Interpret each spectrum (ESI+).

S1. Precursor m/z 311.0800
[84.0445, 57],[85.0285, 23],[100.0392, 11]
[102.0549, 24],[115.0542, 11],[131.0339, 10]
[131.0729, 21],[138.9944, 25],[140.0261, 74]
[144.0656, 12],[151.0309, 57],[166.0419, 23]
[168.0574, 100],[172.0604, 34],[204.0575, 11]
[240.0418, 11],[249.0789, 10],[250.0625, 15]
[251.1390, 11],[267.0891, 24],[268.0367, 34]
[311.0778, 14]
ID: Best ion formula, uncertain: C14H16ClN2O4+. (p = 0.59). Eluted at 2.3 min.
Fragment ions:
  84.0445 = C4H6NO+
  85.0285 = C4H5O2+
  100.0392 = C4H6NO2+
  102.0549 = C4H8NO2+
  115.0542 = C9H7+
  131.0339 = C5H7O4+
  131.0729 = C9H9N+•
  138.9944 = C7H4ClO+
  140.0261 = C7H7ClN+
  144.0656 = C6H10NO3+
  151.0309 = C9H8Cl+
  166.0419 = C9H9ClN+
  168.0574 = C9H11ClN+
  172.0604 = C7H10NO4+
  204.0575 = C12H11ClN+
  240.0418 = C11H11ClNO3+ (loss of C3H5NO)
  249.0789 = C13H14ClN2O+ (loss of CH2O3)
  250.0625 = C13H13ClNO2+ (loss of CH3NO2)
  267.0891 = C13H16ClN2O2+ (loss of CO2)
  268.0367 = C12H11ClNO4+ (loss of C2H5N)
  311.0778 = C14H16ClN2O4+ precursor

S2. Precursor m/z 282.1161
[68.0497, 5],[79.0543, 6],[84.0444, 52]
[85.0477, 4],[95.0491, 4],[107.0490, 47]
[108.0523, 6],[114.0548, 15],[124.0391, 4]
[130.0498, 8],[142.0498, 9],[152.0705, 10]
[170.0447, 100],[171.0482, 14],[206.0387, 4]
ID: Small ions: 152.0705 C8H10NO2+, 142.0498 C6H8NO3+, 130.0498 C5H8NO3+, 114.0548 C5H8NO2+, 107.0490 C7H7O+, 84.0444 C4H6NO+, 79.0543 C6H7+, 68.0497 C4H6N+. Often a marker: 84.0444 (glutamate or glutamine fragment); isomers are possible. Eluted at 2.2 min.

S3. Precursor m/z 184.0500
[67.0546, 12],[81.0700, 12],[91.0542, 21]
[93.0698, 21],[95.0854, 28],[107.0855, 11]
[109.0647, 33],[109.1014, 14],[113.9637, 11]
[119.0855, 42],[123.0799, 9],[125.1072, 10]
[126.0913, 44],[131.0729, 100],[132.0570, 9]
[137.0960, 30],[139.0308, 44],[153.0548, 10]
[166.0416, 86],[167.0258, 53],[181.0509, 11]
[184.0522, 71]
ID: Small ions: 91.0542 C7H7+. Often a marker: 91.0542 (benzyl or tropylium); isomers are possible. Eluted at 2.4 min.

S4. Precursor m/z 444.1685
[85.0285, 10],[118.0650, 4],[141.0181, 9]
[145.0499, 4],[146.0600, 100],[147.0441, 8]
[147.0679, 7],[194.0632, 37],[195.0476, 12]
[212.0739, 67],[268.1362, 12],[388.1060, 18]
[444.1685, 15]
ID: Neutral losses: C4H8 to 388.1060, C6H8O6 to 268.1362. Small ions: 85.0285 C4H5O2+. Candidate ion formulas, none certain: C20H30NO8S+, score 0.41. Eluted at 2.3 min.

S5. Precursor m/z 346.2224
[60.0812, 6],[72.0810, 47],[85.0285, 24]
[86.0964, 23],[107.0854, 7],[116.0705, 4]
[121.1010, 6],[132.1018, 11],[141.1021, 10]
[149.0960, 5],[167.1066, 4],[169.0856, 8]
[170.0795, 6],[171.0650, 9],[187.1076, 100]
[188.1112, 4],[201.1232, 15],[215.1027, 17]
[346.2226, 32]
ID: Best ion formula, uncertain: C17H32NO6+. A better scan would help confirm this. Much of the strong signal is not assigned to this ion. Eluted at 2.1 min.

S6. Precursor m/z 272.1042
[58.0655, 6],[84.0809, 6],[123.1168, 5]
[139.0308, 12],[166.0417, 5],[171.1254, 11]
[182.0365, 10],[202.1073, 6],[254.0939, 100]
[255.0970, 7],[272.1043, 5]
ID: C13H19ClNO3+; most likely C13H18ClNO3 as [M+H]+. No structure assigned. (p = 0.87). Eluted at 2.4 min.
Candidates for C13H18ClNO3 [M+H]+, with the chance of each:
  12% CC(NC(C)(CO)CO)C(=O)c1cccc(Cl)c1 (in silico)
  4% CC1NC(C)(CO)COC1(O)c1cccc(Cl)c1 (in silico)
  3% 2-(3-chlorophenyl)-4-hydroxy-3,5,5-trimethylmorpholin-2-ol, CC1N(O)C(C)(C)COC1(O)c1cccc(Cl)c1
  81% other
Fragment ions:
  58.0655 = C3H8N+
  84.0809 = C5H10N+
  123.1168 = C9H15+
  139.0308 = C8H8Cl+
  166.0417 = C9H9ClN+
  182.0365 = C9H9ClNO+ (loss of C4H10O2)
  254.0939 = C13H17ClNO2+ (loss of H2O)
  272.1043 = C13H19ClNO3+ precursor

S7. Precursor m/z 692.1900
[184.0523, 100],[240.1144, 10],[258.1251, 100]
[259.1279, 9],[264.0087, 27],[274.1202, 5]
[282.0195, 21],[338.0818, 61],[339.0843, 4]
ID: Candidate ion formulas, none certain: C23H39N3O19P+, score 0.12. Eluted at 2.1 min.

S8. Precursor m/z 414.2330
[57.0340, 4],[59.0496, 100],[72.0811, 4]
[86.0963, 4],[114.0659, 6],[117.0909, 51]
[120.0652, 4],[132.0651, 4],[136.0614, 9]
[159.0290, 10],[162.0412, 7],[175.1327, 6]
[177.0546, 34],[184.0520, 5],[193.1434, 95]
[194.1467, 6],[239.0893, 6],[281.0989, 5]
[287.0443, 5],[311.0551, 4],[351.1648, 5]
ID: Candidate ion formulas, none certain: C17H36NO10+, score 0.63. The first would be C17H32O10 as [M+NH4]+. Assuming C17H36NO10+: fragments: 351.1648 C15H27O9+, 193.1434 C9H21O4+, 177.0546 C10H9O3+, 175.1327 C9H19O3+, 159.0290 C6H7O5+, 117.0909 C6H13O2+, 59.0496 C3H7O+, 57.0340 C3H5O+. Eluted at 2.1 min.

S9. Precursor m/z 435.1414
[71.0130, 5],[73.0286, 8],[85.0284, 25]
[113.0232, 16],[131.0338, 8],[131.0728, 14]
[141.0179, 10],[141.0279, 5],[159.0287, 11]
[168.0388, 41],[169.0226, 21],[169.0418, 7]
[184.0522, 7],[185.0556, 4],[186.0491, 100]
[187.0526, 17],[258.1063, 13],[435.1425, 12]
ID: Small ions: 113.0232 C5H5O3+, 85.0284 C4H5O2+, 73.0286 C3H5O2+. Eluted at 2.4 min.

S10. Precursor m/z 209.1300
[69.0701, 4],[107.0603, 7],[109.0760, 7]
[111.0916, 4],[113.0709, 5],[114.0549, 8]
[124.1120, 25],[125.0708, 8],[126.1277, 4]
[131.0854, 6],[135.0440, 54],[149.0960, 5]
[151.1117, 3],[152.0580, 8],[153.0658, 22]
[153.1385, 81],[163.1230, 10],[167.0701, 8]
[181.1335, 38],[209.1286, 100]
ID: Small ions: 163.1230 C10H15N2+, 153.1385 C9H17N2+, 153.0658 C7H9N2O2+, 149.0960 C10H13O+, 131.0854 C10H11+, 124.1120 C8H14N+, 114.0549 C5H8NO2+, 113.0709 C5H9N2O+, 111.0916 C6H11N2+, 109.0760 C6H9N2+, 107.0603 C6H7N2+. Eluted at 2.3 min.

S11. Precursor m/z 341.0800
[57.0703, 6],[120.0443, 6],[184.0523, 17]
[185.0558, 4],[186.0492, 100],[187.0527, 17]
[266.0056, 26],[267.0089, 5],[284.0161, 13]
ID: Candidate ion formulas, none certain: C14H17N2O6S+, score 0.55. The first would be C14H16N2O6S as [M+H]+. Assuming C14H17N2O6S+: main product ions: 120.0443 C7H6NO+, 57.0703 C4H9+. Eluted at 2.0 min.

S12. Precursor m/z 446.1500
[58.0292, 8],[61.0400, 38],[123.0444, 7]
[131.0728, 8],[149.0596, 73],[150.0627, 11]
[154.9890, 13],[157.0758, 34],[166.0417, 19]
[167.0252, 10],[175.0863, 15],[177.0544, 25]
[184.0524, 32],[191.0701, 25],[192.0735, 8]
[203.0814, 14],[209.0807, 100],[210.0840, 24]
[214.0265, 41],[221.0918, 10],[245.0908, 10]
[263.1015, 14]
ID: Small ions: 157.0758 C10H9N2+, 123.0444 C7H7O2+, 58.0292 C2H4NO+. Eluted at 2.0 min.

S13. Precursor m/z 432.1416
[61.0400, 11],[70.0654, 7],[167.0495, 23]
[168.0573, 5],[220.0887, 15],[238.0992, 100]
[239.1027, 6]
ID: Best ion formula, uncertain: C19H27ClNO8+. (p = 0.79). Eluted at 2.1 min.
Fragment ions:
  70.0654 = C4H8N+
  167.0495 = C12H7O+
  168.0573 = C9H11ClN+
  220.0887 = C13H15ClN+
  238.0992 = C13H17ClNO+

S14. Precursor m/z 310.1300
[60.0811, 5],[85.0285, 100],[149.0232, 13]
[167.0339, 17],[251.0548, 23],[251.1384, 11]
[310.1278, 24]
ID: Best ion formula, uncertain: C15H20NO6+. A better scan would help confirm this. (p = 0.87). Eluted at 2.3 min.
Fragment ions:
  60.0811 = C3H10N+
  85.0285 = C4H5O2+
  149.0232 = C8H5O3+
  167.0339 = C8H7O4+
  251.0548 = C12H11O6+ (loss of C3H9N)
  310.1278 = C15H20NO6+ precursor

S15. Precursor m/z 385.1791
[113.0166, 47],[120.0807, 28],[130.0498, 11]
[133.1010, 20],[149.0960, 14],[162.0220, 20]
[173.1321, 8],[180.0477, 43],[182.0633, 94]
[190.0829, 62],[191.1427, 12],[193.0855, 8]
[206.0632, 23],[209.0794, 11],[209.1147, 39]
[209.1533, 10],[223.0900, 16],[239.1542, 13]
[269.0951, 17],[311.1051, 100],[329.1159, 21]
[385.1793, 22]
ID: Best ion formula, uncertain: C18H29N2O5S+. (p = 0.57). Eluted at 2.4 min.
Candidates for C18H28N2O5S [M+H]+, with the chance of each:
  15% CCCCOCCCNS(=O)(=O)c1ccc2c(c1)N(C(C)=O)CC(C)O2
  5% CCOC(=O)c1cc2c(c(CCO)n1)C(CCO)N(S(=O)C(C)(C)C)C2
  80% other
Fragment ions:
  113.0166 = C4H5N2S+
  120.0807 = C8H10N+
  130.0498 = C5H8NO3+
  133.1010 = C10H13+
  149.0960 = C10H13O+
  162.0220 = C5H8NO3S+
  173.1321 = C13H17+
  180.0477 = C9H10NOS+
  182.0633 = C9H12NOS+
  191.1427 = C13H19O+
  193.0855 = C11H13O3+
  206.0632 = C11H12NOS+
  209.1533 = C13H21O2+
  223.0900 = C11H15N2OS+
  239.1542 = C16H19N2+
  269.0951 = C12H17N2O3S+
  311.1051 = C14H19N2O4S+ (loss of C4H10O)
  329.1159 = C14H21N2O5S+ (loss of C4H8)
  385.1793 = C18H29N2O5S+ precursor

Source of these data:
Sample origin: Homo sapiens
MS platform: Q Exactive
Preparation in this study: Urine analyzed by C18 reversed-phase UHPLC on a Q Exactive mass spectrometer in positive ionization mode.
Clinical group: healthy
Method: C18 RP-UHPLC positive mode, Q Exactive
Material: urine
Study: SEED Grants - - Urine
Keywords: GNPS, Urine, SEED Grants, Metabolomics
